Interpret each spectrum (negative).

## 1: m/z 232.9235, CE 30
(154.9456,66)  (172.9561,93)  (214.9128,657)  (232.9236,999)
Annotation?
Reads as inorganic or metal-containing ion. Elutes at 359 s.

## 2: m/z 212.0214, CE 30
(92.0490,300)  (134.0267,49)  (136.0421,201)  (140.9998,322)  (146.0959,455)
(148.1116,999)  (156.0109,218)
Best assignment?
Not annotated. The spectrum may be mixed. Elutes at 360 s.

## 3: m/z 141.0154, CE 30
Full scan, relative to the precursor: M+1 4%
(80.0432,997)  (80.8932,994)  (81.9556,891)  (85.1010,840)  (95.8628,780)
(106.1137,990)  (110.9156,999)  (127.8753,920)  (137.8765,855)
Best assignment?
Reads as inorganic or metal-containing ion. Elutes at 356 s.

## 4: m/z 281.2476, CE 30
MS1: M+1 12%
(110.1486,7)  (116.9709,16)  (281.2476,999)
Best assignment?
Ion formula C18H33O2-; adduct and structure open. A better scan would help confirm this. Elutes at 361 s.

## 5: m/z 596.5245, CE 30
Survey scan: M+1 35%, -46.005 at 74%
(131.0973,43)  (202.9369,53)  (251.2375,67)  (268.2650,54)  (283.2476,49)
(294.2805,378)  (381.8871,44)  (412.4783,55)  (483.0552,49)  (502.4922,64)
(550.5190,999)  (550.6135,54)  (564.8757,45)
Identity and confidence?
Ion formula C36H70NO5-; adduct and structure open. A better scan would help confirm this. Elutes at 359 s.
Annotated peaks: 251.2375 C17H31O- | 550.5190 C35H68NO3- (CH2O2 lost)

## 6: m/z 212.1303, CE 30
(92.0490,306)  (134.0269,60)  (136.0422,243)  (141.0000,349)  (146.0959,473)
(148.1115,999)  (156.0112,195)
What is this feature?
Not annotated. The spectrum may be mixed. Elutes at 358 s.

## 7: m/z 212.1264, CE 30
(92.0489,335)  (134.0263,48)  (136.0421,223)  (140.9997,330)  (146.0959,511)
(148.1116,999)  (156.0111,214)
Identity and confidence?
Unknown. The spectrum may be mixed. Elutes at 357 s.

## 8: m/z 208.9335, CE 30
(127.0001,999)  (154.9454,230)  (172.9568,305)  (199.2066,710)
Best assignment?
Reads as inorganic or metal-containing ion. A better scan would help confirm this. Elutes at 357 s.

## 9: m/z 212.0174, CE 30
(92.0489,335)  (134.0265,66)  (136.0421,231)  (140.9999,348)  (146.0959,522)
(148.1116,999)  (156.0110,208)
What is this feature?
No annotation. The spectrum may be mixed. Elutes at 358 s.

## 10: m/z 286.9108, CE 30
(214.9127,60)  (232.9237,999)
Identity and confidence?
Reads as inorganic or metal-containing ion. A better scan would help confirm this. Elutes at 357 s.

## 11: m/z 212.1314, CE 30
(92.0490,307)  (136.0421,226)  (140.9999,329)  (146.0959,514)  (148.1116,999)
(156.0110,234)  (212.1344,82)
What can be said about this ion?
No confident match or formula. The spectrum may be mixed. Elutes at 361 s.

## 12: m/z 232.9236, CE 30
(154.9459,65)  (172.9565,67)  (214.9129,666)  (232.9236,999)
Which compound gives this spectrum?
Reads as inorganic or metal-containing ion. Elutes at 357 s.

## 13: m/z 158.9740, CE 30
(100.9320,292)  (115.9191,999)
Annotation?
Reads as inorganic or metal-containing ion. Elutes at 359 s.

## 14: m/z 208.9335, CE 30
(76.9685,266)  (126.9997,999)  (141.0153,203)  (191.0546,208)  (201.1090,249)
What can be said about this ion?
Reads as inorganic or metal-containing ion. A better scan would help confirm this. Elutes at 360 s.

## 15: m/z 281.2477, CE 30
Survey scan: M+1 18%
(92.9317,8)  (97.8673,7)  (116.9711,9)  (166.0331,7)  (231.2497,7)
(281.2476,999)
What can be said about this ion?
Best ion formula, uncertain: C18H33O2-. Elutes at 358 s.

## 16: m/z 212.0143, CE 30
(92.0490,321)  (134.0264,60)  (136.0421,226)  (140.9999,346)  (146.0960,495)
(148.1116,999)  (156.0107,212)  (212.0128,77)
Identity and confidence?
Unknown. The spectrum may be mixed. Elutes at 359 s.

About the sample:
Acquired on: Thermo Q Exactive Plus Orbitrap
Sample: method: CSH, negative mode; run type: pooled QC; material: Jejunum
Data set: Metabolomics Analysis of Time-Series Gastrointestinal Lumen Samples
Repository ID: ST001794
